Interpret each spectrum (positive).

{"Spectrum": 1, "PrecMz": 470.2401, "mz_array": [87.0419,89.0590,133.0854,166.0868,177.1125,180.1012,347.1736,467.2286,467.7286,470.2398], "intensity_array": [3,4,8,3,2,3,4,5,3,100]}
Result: Small ions: 89.0590 C4H9O2+, 87.0419 C4H7O2+. Commonly read as 89.0590 (polyethylene glycol unit), though other structures fit. It comes off at 3.8 min.

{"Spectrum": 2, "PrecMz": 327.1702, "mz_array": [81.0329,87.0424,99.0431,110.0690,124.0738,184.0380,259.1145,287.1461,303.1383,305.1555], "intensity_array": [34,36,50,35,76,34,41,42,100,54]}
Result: Small ions: 87.0424 C4H7O2+. It comes off at 3.4 min.

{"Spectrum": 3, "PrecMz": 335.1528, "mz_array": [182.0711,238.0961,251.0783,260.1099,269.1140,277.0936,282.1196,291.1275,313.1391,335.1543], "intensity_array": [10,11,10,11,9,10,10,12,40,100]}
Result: No annotation. It comes off at 3.4 min.

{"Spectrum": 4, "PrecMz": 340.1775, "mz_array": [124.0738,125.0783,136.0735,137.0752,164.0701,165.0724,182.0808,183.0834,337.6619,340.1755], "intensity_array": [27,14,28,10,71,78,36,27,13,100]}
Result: No annotation. It comes off at 3.5 min.

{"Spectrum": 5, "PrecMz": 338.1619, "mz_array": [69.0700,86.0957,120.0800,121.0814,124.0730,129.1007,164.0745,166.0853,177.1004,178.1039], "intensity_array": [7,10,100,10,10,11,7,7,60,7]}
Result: Small ions: 120.0800 C8H10N+, 86.0957 C5H12N+, 69.0700 C5H9+. Commonly read as 120.0800 (phenylalanine immonium), though other structures fit. It comes off at 3.3 min.

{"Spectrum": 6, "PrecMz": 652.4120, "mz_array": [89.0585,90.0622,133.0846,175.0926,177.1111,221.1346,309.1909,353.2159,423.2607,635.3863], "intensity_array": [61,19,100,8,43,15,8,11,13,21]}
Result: Likely HO-PEG14-OH, OCCOCCOCCOCCOCCOCCOCCOCCOCCOCCOCCOCCOCCOCCO (C28H58O15, [M+NH4]+). Class: Organooxygen compounds. It comes off at 3.5 min.
Possible structures for C28H58O15 [M+NH4]+ (probability): HO-PEG14-OH, OCCOCCOCCOCCOCCOCCOCCOCCOCCOCCOCCOCCOCCOCCO, p=81% | other, p=19%
Fragment ions: m/z 89.0585 C4H9O2+ from *CCOCCO | m/z 133.0846 C6H13O3+ from *CCOCCOCCO | m/z 177.1111 C8H17O4+ from *CCOCCOCCOCCO | m/z 221.1346 C10H21O5+ from *CCOCCOCCOCCOCCO | m/z 353.2159 C16H33O8+ from *CCOCCOCCOCCOCCOCCOCCOCCO

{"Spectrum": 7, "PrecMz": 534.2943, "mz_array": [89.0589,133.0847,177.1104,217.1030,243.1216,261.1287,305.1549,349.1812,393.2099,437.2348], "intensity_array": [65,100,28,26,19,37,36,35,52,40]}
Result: Small ions: 89.0589 C4H9O2+. Commonly read as 89.0589 (polyethylene glycol unit), though other structures fit. It comes off at 3.7 min.

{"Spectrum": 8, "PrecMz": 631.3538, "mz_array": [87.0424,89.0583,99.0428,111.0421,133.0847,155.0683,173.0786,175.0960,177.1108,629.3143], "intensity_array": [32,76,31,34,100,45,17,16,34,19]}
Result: Ion C28H55O15+, likely [M+H]+ of C28H54O15; structure open. It comes off at 3.4 min.
Possible structures for C28H54O15 [M+H]+ (probability): OCCOCCOCCOCCOCCOCCOC1COC2C(OCCOCCOCCOCCOCCO)COC12 (in silico), p=5% | O=C(O)CCCCC(=O)OCCOCCOCCOCCOCCOCCOCCOCCOCCOCCOCCO, p=4% | O=C(CCCCC(=O)OCCOCCOCCOCCOCCOCCO)OCCOCCOCCOCCOCCO (in silico), p=3% | other, p=88%
Fragment ions: m/z 87.0424 C4H7O2+ | m/z 89.0583 C4H9O2+ | m/z 99.0428 C5H7O2+ | m/z 111.0421 C6H7O2+ | m/z 133.0847 C6H13O3+ | m/z 155.0683 C8H11O3+ | m/z 173.0786 C8H13O4+ | m/z 175.0960 C8H15O4+ | m/z 177.1108 C8H17O4+

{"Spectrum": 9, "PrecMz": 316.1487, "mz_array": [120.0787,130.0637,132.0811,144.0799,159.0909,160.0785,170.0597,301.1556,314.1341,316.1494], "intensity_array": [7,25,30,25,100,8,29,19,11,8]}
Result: Formula candidates: C13H22N3O6+, score 0.66. The first would be C13H21N3O6 as [M+H]+. If C13H22N3O6+: main product ions: 170.0597 C11H8NO+, 159.0909 C10H11N2+, 144.0799 C10H10N+, 130.0637 C9H8N+, 120.0787 C8H10N+. It comes off at 3.3 min.

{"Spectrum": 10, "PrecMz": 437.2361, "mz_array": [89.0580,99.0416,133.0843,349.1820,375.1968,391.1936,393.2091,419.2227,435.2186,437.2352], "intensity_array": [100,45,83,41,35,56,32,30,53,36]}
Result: Losses from the precursor: H2O to 419.2227, C2H6O to 391.1936. Small ions: 89.0580 C4H9O2+. Commonly read as 89.0580 (polyethylene glycol unit), though other structures fit. It comes off at 3.7 min.

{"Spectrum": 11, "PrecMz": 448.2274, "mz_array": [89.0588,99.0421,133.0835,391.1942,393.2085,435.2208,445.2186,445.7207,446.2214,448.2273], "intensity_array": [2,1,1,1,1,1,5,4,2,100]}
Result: Small ions: 89.0588 C4H9O2+. Commonly read as 89.0588 (polyethylene glycol unit), though other structures fit. It comes off at 3.7 min.

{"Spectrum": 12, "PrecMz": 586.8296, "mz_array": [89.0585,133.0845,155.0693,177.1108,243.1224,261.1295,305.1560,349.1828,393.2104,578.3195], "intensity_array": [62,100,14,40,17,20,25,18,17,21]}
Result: Small ions: 89.0585 C4H9O2+. Commonly read as 89.0585 (polyethylene glycol unit), though other structures fit. It comes off at 3.8 min.

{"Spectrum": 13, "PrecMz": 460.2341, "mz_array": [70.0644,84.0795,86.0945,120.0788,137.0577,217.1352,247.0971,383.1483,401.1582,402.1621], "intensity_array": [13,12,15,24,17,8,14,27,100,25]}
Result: Ion formula probably C25H34NO7+. This spectrum alone may not be enough to confirm it. It comes off at 3.4 min.
Fragment ions: m/z 137.0577 C8H9O2+ | m/z 383.1483 C22H23O6+ | m/z 401.1582 C22H25O7+

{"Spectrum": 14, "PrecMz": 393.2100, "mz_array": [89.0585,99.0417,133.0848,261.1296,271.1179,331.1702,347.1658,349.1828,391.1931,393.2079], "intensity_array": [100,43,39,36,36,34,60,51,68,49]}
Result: Losses from the precursor: C2H6O to 347.1658. Small ions: 89.0585 C4H9O2+. Commonly read as 89.0585 (polyethylene glycol unit), though other structures fit. It comes off at 3.6 min.

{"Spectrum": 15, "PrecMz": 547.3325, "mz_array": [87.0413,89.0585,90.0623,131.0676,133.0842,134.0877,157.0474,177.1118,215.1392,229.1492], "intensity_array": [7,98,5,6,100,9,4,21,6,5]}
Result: Likely dodecaethylene glycol, OCCOCCOCCOCCOCCOCCOCCOCCOCCOCCOCCOCCO (C24H50O13, [M+H]+). Class: Organooxygen compounds. It comes off at 3.3 min.
Possible structures for C24H50O13 [M+H]+ (probability): dodecaethylene glycol, OCCOCCOCCOCCOCCOCCOCCOCCOCCOCCOCCOCCO, p=80% | other, p=20%
Fragment ions: m/z 89.0585 C4H9O2+ from *CCOCCO | m/z 133.0842 C6H13O3+ from *CCOCCOCCO | m/z 157.0474 C7H9O4+ | m/z 177.1118 C8H17O4+ from *CCOCCOCCOCCO | m/z 215.1392 C15H19O+

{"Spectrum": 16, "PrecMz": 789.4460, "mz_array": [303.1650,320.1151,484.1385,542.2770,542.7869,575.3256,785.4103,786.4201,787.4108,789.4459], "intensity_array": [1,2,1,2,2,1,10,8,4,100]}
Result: Ion formula probably C34H70NaO18+. A better scan would help confirm this. It comes off at 3.7 min.

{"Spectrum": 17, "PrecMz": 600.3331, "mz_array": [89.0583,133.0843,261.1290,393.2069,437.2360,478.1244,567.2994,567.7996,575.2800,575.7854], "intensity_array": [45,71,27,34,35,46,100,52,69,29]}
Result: Ion formula probably C30H50NO11+. This spectrum alone may not be enough to confirm it. It comes off at 3.8 min.
Fragment ions: m/z 89.0583 C4H9O2+ | m/z 133.0843 C6H13O3+ | m/z 261.1290 C12H21O6+ | m/z 393.2069 C18H33O9+ | m/z 437.2360 C20H37O10+

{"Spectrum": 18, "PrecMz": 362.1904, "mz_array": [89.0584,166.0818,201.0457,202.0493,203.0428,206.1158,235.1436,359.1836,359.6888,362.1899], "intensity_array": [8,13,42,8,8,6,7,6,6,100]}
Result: Small ions: 89.0584 C4H9O2+. Commonly read as 89.0584 (polyethylene glycol unit), though other structures fit. It comes off at 3.6 min.

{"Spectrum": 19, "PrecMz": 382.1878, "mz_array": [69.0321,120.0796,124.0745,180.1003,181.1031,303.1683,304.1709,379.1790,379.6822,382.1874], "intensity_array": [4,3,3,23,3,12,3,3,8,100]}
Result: Small ions: 120.0796 C8H10N+. It comes off at 3.6 min.

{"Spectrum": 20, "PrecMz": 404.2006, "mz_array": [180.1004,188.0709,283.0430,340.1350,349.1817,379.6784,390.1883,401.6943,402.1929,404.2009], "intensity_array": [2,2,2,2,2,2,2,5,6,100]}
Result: No annotation. It comes off at 3.5 min.

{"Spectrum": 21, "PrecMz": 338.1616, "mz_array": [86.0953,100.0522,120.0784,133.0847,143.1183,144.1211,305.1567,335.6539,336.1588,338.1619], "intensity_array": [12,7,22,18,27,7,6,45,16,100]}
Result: Small ions: 86.0953 C5H12N+. Commonly read as 86.0953 (leucine or isoleucine immonium), though other structures fit. It comes off at 3.4 min.

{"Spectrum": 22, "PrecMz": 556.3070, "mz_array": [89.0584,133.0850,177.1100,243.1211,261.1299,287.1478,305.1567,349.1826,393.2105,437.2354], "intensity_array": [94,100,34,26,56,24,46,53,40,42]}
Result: Small ions: 89.0584 C4H9O2+. Commonly read as 89.0584 (polyethylene glycol unit), though other structures fit. It comes off at 3.7 min.

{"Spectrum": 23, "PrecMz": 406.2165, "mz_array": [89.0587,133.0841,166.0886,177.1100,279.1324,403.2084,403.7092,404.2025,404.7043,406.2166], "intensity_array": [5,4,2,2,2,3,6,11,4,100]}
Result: Small ions: 89.0587 C4H9O2+. Commonly read as 89.0587 (polyethylene glycol unit), though other structures fit. It comes off at 3.7 min.

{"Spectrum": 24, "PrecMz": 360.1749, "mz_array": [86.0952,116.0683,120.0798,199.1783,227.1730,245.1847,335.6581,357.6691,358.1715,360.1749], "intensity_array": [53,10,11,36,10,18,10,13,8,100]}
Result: Small ions: 120.0798 C8H10N+, 116.0683 C5H10NO2+, 86.0952 C5H12N+. Commonly read as 120.0798 (phenylalanine immonium), 86.0952 (leucine or isoleucine immonium), though other structures fit. It comes off at 3.4 min.

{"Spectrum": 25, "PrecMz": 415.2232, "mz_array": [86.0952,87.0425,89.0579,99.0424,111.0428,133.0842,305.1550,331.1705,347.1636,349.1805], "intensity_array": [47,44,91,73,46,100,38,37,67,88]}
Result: Small ions: 89.0579 C4H9O2+, 87.0425 C4H7O2+, 86.0952 C5H12N+. Commonly read as 89.0579 (polyethylene glycol unit), 86.0952 (leucine or isoleucine immonium), though other structures fit. It comes off at 3.7 min.

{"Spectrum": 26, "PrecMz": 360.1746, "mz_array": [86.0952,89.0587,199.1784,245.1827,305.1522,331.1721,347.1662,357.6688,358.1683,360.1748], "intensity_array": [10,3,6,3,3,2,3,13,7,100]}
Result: Small ions: 89.0587 C4H9O2+, 86.0952 C5H12N+. Commonly read as 89.0587 (polyethylene glycol unit), 86.0952 (leucine or isoleucine immonium), though other structures fit. It comes off at 3.5 min.

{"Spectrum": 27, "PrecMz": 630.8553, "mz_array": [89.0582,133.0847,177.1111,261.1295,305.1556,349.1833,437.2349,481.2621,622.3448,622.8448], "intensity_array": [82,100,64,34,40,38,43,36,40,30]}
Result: Small ions: 89.0582 C4H9O2+. Commonly read as 89.0582 (polyethylene glycol unit), though other structures fit. It comes off at 3.8 min.

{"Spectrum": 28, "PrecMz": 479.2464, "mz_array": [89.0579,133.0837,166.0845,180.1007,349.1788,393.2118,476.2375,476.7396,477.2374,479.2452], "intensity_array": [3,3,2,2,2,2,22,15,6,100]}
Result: Small ions: 89.0579 C4H9O2+. It comes off at 3.6 min.

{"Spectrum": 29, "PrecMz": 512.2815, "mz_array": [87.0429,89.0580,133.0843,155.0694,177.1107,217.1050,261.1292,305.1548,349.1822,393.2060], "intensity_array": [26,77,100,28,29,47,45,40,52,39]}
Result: Small ions: 89.0580 C4H9O2+, 87.0429 C4H7O2+. Commonly read as 89.0580 (polyethylene glycol unit), though other structures fit. Formula candidates: C26H42NO9+, score 0.12. It comes off at 3.6 min.

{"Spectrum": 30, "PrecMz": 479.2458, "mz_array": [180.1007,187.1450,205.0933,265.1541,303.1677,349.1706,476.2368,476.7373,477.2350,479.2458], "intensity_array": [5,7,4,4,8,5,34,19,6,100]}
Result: No annotation. It comes off at 3.5 min.

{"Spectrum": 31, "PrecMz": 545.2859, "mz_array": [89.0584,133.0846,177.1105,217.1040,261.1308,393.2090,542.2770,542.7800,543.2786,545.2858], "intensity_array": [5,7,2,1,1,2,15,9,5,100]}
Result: Small ions: 89.0584 C4H9O2+. Commonly read as 89.0584 (polyethylene glycol unit), though other structures fit. It comes off at 3.7 min.

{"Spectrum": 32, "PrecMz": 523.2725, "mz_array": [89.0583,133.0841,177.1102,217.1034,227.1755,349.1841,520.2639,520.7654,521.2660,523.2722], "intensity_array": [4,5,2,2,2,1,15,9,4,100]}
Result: Small ions: 89.0583 C4H9O2+. Commonly read as 89.0583 (polyethylene glycol unit), though other structures fit. It comes off at 3.7 min.

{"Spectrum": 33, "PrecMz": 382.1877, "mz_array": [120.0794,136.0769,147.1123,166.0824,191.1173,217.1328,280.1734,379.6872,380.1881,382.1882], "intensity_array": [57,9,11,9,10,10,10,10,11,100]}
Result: No confident match or formula. It comes off at 3.5 min.

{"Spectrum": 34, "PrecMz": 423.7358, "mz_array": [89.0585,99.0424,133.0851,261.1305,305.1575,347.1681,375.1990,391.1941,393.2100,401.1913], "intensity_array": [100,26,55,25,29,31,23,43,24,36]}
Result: Small ions: 89.0585 C4H9O2+. Commonly read as 89.0585 (polyethylene glycol unit), though other structures fit. It comes off at 3.6 min.

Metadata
Organism: Homo sapiens
Mass spectrometer: maXis
Preparation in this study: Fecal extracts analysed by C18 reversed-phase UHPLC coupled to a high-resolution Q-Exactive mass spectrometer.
Material: feces
Clinical group: ulcerative colitis
Dataset: IBD Severity Part 2 Human Samples
Keywords: Human, IBD, Fecal, Serum
